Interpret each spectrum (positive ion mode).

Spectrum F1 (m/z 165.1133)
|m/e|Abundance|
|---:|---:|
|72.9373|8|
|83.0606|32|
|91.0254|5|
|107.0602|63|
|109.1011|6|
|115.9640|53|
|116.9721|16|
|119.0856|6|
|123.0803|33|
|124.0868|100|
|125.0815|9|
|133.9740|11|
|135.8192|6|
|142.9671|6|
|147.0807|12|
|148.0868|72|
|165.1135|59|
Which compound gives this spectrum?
Tentative composition C8H13N4+. It comes off at 8.9 min.
Assigned peaks: 165.1135 = precursor; 148.0868 = C8H10N3+ loss of NH3; 125.0815 = C5H9N4+ loss of C3H4; 124.0868 = C6H10N3+ loss of C2H3N; 107.0602 = C6H7N2+ loss of C2H6N2; 83.0606 = C4H7N2+ loss of C4H6N2

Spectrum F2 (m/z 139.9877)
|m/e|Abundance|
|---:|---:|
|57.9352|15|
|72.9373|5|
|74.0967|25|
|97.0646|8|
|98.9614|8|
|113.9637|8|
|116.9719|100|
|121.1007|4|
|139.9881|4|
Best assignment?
Likely inorganic or metal-containing ion. It comes off at 9.0 min.

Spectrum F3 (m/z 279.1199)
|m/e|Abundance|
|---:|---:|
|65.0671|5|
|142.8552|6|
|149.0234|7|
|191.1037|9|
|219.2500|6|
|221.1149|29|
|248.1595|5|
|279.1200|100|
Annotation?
Tentative composition C13H20NaO5+. This scan alone may not settle the call. It comes off at 9.0 min.
Assigned peaks: 279.1200 = precursor; 221.1149 = C11H18NaO3+ loss of C2H2O2; 191.1037 = C10H16NaO2+ loss of C3H4O3; 149.0234 = C8H5O3+

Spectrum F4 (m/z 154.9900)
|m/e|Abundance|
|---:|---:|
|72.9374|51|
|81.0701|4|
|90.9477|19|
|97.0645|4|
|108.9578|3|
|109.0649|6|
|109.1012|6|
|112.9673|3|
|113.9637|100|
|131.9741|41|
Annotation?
Likely inorganic or metal-containing ion. It comes off at 8.5 min.

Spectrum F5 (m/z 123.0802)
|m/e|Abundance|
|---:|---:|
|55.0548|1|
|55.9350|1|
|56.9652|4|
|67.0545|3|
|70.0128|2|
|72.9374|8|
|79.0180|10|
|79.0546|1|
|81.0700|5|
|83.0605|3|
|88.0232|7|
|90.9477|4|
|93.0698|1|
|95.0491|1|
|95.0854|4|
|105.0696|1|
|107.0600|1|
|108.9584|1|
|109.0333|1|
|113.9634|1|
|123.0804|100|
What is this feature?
Ion C8H11O+, likely [M+H]+ of C8H10O; structure open. It comes off at 8.3 min.

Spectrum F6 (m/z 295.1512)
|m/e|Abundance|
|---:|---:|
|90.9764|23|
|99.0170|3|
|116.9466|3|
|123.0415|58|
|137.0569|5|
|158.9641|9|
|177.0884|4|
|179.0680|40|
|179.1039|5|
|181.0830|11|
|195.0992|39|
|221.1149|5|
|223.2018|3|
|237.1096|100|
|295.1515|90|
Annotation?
Ion C14H24NaO5+, likely [M+Na]+ of C14H24O5; structure open. It comes off at 8.9 min.
Assigned peaks: 295.1515 = precursor; 237.1096 = C11H18NaO4+ loss of C3H6O; 221.1149 = C11H18NaO3+ loss of C3H6O2; 195.0992 = C9H16NaO3+; 181.0830 = C8H14NaO3+; 179.1039 = C9H16NaO2+; 179.0680 = C8H12NaO3+; 177.0884 = C9H14NaO2+; 137.0569 = C6H10NaO2+; 123.0415 = C5H8NaO2+
Chance of each structure for C14H24O5 [M+Na]+: CC(CC1COC(C)(C)O1)C1OC(C)(C)OC1C=O: 10%; CC=CC1OC(C)(C)OC1C(O)C1COC(C)(C)O1: 5%; not listed: 85%

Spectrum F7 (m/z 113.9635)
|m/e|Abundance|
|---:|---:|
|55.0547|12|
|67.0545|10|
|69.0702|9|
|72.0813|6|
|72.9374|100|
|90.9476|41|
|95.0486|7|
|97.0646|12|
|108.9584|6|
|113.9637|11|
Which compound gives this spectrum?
Probably not a sample metabolite as such: iron adduct ion, FeC2H4NO+. This scan alone may not settle the call. It comes off at 8.6 min.

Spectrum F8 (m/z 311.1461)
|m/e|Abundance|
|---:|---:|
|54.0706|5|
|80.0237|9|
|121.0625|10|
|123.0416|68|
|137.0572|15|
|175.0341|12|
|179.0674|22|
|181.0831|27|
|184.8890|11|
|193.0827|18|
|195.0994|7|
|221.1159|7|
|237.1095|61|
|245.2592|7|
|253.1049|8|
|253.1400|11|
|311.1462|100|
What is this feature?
Ion C14H24NaO6+, likely [M+Na]+ of C14H24O6; structure open. It comes off at 8.9 min.
Assigned peaks: 311.1462 = precursor; 253.1400 = C12H22NaO4+ loss of C2H2O2; 253.1049 = C11H18NaO5+ loss of C3H6O; 237.1095 = C11H18NaO4+ loss of C3H6O2; 195.0994 = C9H16NaO3+; 193.0827 = C9H14NaO3+; 181.0831 = C8H14NaO3+; 179.0674 = C8H12NaO3+; 137.0572 = C6H10NaO2+; 123.0416 = C5H8NaO2+; 121.0625 = C6H10NaO+

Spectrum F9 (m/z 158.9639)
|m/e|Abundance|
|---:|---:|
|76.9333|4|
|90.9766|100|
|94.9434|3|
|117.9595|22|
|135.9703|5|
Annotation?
Likely inorganic or metal-containing ion. It comes off at 8.4 min.

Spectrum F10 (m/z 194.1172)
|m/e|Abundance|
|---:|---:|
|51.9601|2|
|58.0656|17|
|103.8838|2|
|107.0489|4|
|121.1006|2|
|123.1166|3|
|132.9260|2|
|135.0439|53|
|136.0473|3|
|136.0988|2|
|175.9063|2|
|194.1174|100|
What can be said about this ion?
[M]+ of C11H16NO2; best candidate, uncertain: (4-carboxyphenyl)methyl-trimethylazanium, C[N+](C)(C)Cc1ccc(C(=O)O)cc1. It comes off at 8.7 min.
Assigned peaks: 194.1174 = precursor; 135.0439 = C8H7O2+ loss of C3H9N; 123.1166 = C9H15+ loss of C2HNO2; 121.1006 = C9H13+ loss of C2H3NO2; 107.0489 = C7H7O+ loss of C4H9NO; 58.0656 = C3H8N+
Chance of each structure for C11H16NO2 [M]+: (4-carboxyphenyl)methyl-trimethylazanium, C[N+](C)(C)Cc1ccc(C(=O)O)cc1: 56%; (3-carboxyphenyl)methyl-trimethylazanium, C[N+](C)(C)Cc1cccc(C(=O)O)c1: 6%; not listed: 38%

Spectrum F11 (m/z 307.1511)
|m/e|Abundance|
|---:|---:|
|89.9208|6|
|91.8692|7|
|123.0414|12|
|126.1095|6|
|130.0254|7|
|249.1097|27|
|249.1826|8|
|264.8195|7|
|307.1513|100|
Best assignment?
Tentative composition C15H24NaO5+. It comes off at 8.8 min.
Assigned peaks: 307.1513 = precursor; 249.1097 = C12H18NaO4+ loss of C3H6O; 123.0414 = C5H8NaO2+

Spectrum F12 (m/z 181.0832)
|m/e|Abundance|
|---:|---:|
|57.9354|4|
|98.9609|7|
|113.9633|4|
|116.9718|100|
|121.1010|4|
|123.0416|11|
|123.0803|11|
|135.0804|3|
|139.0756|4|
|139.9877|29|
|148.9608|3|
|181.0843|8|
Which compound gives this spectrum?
Tentative composition C8H14NaO3+. Possibly formed in the source. Some main peaks are unassigned, so the spectrum may be mixed. It comes off at 8.9 min.

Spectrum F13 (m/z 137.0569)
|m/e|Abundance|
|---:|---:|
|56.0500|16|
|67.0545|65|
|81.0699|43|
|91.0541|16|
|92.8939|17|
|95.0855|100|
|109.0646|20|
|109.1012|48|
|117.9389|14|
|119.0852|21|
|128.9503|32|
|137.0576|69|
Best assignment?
Tentative composition C6H10NaO2+. Possibly formed in the source. It comes off at 8.7 min.

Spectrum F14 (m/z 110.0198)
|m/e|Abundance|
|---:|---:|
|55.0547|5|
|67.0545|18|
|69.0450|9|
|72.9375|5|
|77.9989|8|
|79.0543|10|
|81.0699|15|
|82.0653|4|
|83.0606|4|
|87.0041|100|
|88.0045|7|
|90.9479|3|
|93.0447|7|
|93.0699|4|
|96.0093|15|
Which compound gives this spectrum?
Formula: undetermined. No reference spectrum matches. It comes off at 9.0 min.

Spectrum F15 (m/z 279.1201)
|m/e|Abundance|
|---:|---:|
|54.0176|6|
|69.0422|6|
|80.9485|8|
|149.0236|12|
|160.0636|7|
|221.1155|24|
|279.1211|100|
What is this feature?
Tentative composition C13H20NaO5+. This scan alone may not settle the call. It comes off at 8.5 min.
Assigned peaks: 279.1211 = precursor; 221.1155 = C11H18NaO3+ loss of C2H2O2; 149.0236 = C8H5O3+

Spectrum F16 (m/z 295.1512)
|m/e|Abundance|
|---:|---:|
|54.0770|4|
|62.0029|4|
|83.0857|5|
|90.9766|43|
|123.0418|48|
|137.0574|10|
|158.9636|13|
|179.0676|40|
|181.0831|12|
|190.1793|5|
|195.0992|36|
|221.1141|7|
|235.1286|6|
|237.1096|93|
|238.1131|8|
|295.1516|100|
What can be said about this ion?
Tentative composition C14H24NaO5+. It comes off at 8.4 min.
Assigned peaks: 295.1516 = precursor; 237.1096 = C11H18NaO4+ loss of C3H6O; 221.1141 = C11H18NaO3+ loss of C3H6O2; 195.0992 = C9H16NaO3+; 181.0831 = C8H14NaO3+; 179.0676 = C8H12NaO3+; 137.0574 = C6H10NaO2+; 123.0418 = C5H8NaO2+; 83.0857 = C6H11+

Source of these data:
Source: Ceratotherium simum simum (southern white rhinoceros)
Instrument: Q Exactive
This injection: sex: female; health: healthy; extract: methanol-water (1:1); material: feces; latitude and longitude as deposited: 32.88 N, 117.23 W; method: C18 reverse phase, positive ESI, Q Exactive; setting: zoo
Project: SD Zoo - Rhino fecal samples 2019
